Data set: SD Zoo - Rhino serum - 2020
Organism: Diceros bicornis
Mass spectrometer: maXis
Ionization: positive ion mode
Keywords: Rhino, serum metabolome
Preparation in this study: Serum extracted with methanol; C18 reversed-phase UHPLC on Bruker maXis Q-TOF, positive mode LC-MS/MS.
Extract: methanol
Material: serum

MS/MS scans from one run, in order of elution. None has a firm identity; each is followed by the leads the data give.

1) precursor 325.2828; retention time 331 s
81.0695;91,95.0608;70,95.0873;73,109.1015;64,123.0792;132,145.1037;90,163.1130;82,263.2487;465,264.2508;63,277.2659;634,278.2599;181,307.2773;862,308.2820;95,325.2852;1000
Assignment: By mass alone: 109.1015 C8H13+, 95.0873 C7H11+, 95.0608 C5H7N2+. No confident formula. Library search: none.

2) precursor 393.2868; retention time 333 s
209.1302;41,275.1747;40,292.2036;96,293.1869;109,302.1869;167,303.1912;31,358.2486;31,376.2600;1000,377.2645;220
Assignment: Losses from the precursor: NH3 to 376.2600. Tentatively CC(C)(C)C(=O)Nc1cc(NC(=O)C(C)(C)C)cc(NC(=O)C(C)(C)C)c1 (C21H33N3O3, [M+NH4]+). Class: Benzene and substituted derivatives.
Chance of each structure for C21H33N3O3 [M+NH4]+: CC(C)(C)C(=O)Nc1cc(NC(=O)C(C)(C)C)cc(NC(=O)C(C)(C)C)c1: 0.67; N-[3,5-bis(2-methylbutanoylamino)phenyl]-2-methylbutanamide, CCC(C)C(=O)Nc1cc(NC(=O)C(C)CC)cc(NC(=O)C(C)CC)c1: 0.05; none of these: 0.28

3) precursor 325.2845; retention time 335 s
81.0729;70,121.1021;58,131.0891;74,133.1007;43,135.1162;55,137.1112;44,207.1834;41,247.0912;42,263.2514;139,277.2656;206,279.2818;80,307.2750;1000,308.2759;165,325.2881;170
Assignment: Losses from the precursor: H2O to 307.2750. Likely formula C19H36N2O2 ([M+H]+, ion C19H37N2O2+). A better scan would help confirm this.

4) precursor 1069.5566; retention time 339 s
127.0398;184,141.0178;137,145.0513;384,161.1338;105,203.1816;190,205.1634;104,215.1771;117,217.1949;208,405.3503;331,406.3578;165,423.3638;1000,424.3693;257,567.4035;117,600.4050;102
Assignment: [M+H]+ of C54H84O21; a weak lead is Soyasaponin bg, CC1=C(O)C(=O)CC(OC2CC(C)(C)CC3C4=CCC5C6(C)CCC(OC7OC(C(=O)O)C(O)C(O)C7OC7OC(CO)C(O)C(O)C7OC7OC(C)C(O)C(O)C7O)C(C)(CO)C6CCC5(C)C4(C)CCC23C)O1 or something close to it.
Chance of each structure for C54H84O21 [M+H]+: Soyasaponin bg, CC1=C(O)C(=O)CC(OC2CC(C)(C)CC3C4=CCC5C6(C)CCC(OC7OC(C(=O)O)C(O)C(O)C7OC7OC(CO)C(O)C(O)C7OC7OC(C)C(O)C(O)C7O)C(C)(CO)C6CCC5(C)C4(C)CCC23C)O1: 0.69; none of these: 0.31

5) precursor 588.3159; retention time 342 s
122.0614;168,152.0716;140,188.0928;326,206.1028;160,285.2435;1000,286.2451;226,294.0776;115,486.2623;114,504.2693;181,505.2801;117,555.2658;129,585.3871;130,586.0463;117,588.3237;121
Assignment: Tentative composition C25H51NO12P+. A better scan would help confirm this.

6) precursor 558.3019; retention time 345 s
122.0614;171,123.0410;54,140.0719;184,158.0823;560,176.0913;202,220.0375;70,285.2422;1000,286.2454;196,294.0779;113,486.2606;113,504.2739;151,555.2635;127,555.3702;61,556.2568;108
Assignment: Losses from the precursor: 3 H2O to 504.2739. By mass alone: 122.0614 C7H8NO+. No confident formula. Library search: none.

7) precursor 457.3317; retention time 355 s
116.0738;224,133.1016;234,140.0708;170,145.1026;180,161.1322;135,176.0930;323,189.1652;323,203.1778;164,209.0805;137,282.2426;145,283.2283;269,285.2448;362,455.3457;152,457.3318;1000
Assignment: Tentative composition C29H45O4+.

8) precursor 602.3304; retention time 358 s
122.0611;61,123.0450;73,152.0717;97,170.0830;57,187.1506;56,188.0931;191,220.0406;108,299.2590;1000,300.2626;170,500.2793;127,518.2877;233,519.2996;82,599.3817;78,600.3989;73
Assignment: Formula candidates: C31H49NNaO9+ (85% of fragment height). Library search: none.

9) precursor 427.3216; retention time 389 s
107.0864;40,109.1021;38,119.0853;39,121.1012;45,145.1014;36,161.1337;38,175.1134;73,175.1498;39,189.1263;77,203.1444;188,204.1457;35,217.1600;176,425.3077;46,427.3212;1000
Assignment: Likely formula C28H42O3 ([M+H]+, ion C28H43O3+).

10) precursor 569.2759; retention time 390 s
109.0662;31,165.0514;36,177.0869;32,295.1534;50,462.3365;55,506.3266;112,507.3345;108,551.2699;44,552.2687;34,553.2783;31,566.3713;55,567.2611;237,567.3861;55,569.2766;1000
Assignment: Losses from the precursor: H2O to 551.2699. By mass alone: 109.0662 C7H9O+. No confident formula. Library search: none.

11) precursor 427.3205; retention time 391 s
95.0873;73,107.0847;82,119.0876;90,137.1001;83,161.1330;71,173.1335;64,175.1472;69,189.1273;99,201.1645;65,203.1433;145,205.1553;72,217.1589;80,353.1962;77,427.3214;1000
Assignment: Likely formula C28H42O3 ([M+H]+, ion C28H43O3+).

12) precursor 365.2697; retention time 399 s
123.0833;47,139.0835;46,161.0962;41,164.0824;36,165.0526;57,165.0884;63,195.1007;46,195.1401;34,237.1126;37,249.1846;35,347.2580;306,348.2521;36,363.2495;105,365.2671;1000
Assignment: No confident formula. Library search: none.

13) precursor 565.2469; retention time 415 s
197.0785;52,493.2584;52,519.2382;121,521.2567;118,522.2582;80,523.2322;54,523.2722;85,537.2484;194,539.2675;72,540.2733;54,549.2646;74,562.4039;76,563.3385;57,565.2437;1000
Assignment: Losses from the precursor: CO2 to 521.2567. Tentative composition C33H33N4O5+.

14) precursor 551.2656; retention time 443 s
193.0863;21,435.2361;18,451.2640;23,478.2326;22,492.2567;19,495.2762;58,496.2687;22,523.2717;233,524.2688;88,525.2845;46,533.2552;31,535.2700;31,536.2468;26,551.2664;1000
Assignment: Losses from the precursor: H2O to 533.2552, CO to 523.2717. No confident formula. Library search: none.

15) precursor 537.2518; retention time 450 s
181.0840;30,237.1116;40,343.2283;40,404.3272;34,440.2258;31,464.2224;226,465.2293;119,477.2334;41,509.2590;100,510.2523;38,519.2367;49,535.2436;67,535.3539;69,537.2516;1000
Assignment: Losses from the precursor: CO to 509.2590, C2H4O2 to 477.2334. Likely formula C32H32N4O4 ([M+H]+, ion C32H33N4O4+). A better scan would help confirm this.
Chance of each structure for C32H32N4O4 [M+H]+: C=Cc1c(C)c2cc3nc(cc4[nH]c(cc5nc(cc1[nH]2)C(C)=C5CC)c(C)c4C(=O)O)C(CCC(=O)O)=C3C: 0.08; CCC1=C(C)C2=CC3=NC(=CC4=NC(=CC5=NC(=CC1=N2)C(C)=C5)C(C)=C4CCC(=O)O)C(CCC(=O)O)=C3C: 0.04; none of these: 0.88
